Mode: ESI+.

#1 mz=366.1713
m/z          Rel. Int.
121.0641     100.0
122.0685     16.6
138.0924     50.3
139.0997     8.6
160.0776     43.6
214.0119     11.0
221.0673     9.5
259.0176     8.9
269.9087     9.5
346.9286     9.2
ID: Ion formula probably C22H24NO4+. This scan alone may not settle the call. (p = 0.75). Retention 0.5 min.
Peaks:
m/z 121.0641 C8H9O+
m/z 138.0924 C8H12NO+

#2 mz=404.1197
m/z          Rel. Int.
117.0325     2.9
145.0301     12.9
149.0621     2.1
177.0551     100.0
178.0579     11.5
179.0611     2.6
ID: [M+NH4]+ of C16H18O11, probably O-Feruloylgalactaric acid, COc1cc(C=CC(=O)OC(C(=O)O)C(O)C(O)C(O)C(=O)O)ccc1O. Likely class: Organooxygen compounds. (p = 0.82). Retention 1.7 min.
Peaks:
m/z 177.0551 C10H9O3+ feruloyl acylium
Ranked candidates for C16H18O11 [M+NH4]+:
O-Feruloylgalactaric acid, COc1cc(C=CC(=O)OC(C(=O)O)C(O)C(O)C(O)C(=O)O)ccc1O: 0.82
other: 0.18

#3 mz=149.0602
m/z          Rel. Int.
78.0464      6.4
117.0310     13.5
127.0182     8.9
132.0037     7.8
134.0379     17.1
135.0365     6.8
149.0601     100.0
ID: Ion formula probably C9H9O2+. This scan alone may not settle the call. Retention 1.7 min.

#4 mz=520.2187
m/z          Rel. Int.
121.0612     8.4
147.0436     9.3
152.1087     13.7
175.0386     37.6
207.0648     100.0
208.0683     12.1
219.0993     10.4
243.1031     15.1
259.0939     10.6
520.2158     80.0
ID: Ion C26H34NO10+, likely [M+H]+ of C26H33NO10; structure open. Likely class: Cinnamic acids and derivatives. This scan alone may not settle the call. (p = 0.92). Retention 2.3 min.
Peaks:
m/z 147.0436 C9H7O2+
m/z 175.0386 C10H7O3+
m/z 207.0648 C11H11O4+
m/z 219.0993 C13H15O3+
m/z 259.0939 C15H15O4+
m/z 520.2158 precursor
Ranked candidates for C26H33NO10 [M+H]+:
CNCCc1ccc(OC2OC(COC(=O)C=Cc3cc(OC)c(O)c(OC)c3)C(O)C(O)C2O)cc1 (in silico): 0.19
other: 0.81

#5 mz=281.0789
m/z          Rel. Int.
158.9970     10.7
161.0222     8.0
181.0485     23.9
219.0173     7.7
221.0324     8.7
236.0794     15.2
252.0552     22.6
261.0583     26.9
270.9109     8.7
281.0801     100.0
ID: The ion is C15H14NaO4+. Another ion of the same compound would help confirm this. Retention 2.3 min.

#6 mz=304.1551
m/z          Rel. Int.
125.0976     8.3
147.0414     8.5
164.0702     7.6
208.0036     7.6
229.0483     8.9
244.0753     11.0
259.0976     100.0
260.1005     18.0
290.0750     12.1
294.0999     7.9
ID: Ion formula probably C17H22NO4+. This scan alone may not settle the call. (p = 0.79). Retention 2.5 min.
Peaks:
m/z 164.0702 C9H10NO2+
m/z 259.0976 C15H15O4+ (loss of C2H7N)

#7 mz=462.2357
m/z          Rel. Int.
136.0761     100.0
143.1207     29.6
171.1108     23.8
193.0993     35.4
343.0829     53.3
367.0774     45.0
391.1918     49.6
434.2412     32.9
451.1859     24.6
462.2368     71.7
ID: Ion C22H32N5O6+, likely [M+H]+ of C22H31N5O6; structure open. Likely class: Carboxylic acids and derivatives. This scan alone may not settle the call. (p = 0.92). Retention 2.6 min.
Peaks:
m/z 136.0761 C8H10NO+
m/z 193.0993 C15H13+
m/z 434.2412 C21H32N5O5+ (loss of CO)
m/z 462.2368 precursor

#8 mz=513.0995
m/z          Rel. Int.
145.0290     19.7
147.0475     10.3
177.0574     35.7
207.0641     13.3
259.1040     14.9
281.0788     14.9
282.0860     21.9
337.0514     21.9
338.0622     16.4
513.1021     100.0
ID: The ion is C23H22NaO12+. Another ion of the same compound would help confirm this. Retention 2.8 min.

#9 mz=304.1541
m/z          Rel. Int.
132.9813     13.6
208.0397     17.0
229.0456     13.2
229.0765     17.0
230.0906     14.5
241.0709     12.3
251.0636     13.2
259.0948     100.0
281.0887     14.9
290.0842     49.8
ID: Ion formula probably C17H22NO4+. Much of the strong signal is not assigned to this ion. Retention 3.1 min.

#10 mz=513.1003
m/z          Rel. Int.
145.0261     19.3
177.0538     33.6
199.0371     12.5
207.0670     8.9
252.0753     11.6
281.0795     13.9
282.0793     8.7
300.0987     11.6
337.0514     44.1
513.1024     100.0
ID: Ion formula probably C23H22NaO12+. (p = 0.88). Retention 3.3 min.
Peaks:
m/z 145.0261 C7H6NaO2+
m/z 177.0538 C10H9O3+
m/z 513.1024 precursor

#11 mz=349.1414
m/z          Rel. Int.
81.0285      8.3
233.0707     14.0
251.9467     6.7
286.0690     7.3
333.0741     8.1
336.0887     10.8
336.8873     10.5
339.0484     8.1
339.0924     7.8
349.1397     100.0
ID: Ion formula probably C20H22NaO4+. Another ion of the same compound would help confirm this. Retention 3.7 min.

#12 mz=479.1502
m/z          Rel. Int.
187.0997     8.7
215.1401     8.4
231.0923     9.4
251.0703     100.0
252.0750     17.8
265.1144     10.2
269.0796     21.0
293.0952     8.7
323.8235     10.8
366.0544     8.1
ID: Ion formula probably C28H24NaO6+. This scan alone may not settle the call. (p = 0.90). Retention 3.8 min.
Peaks:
m/z 251.0703 C16H11O3+

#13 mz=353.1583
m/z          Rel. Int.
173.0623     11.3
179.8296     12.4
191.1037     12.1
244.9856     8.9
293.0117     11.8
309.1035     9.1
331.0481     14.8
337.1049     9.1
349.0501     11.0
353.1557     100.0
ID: Ion formula probably C16H26NaO7+. Another ion of the same compound would help confirm this. Retention 3.9 min.

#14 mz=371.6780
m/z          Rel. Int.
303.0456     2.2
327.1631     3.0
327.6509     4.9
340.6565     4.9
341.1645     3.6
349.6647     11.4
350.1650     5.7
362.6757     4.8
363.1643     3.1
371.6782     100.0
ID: No confident formula. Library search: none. Retention 4.5 min.

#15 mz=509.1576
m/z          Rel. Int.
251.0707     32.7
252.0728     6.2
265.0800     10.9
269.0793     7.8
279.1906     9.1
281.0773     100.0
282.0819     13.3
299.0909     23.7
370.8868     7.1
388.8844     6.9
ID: Tentatively Limonin, CC1(C)OC2CC(=O)OCC23C1CC(=O)C1(C)C3CCC2(C)C(c3ccoc3)OC(=O)C3OC321 or a related isomer (C26H30O8, [M+K]+). Another ion of the same compound would help confirm this. (p = 0.58). Retention 4.8 min.
Peaks:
m/z 251.0707 C16H11O3+
m/z 281.0773 C12H18KO5+

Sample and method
Species: Citrus sinensis
Mass spectrometer: maXis 4G
Preparation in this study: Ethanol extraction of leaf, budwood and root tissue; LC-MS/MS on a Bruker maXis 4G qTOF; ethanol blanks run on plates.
Setting: orchard grove
Extract: ethanol
Material: Budwood
Health: Non-Survivor
Strain: Parson Brown scion
Genotype: rootstock Sour Orange
Disease rating: 3
Data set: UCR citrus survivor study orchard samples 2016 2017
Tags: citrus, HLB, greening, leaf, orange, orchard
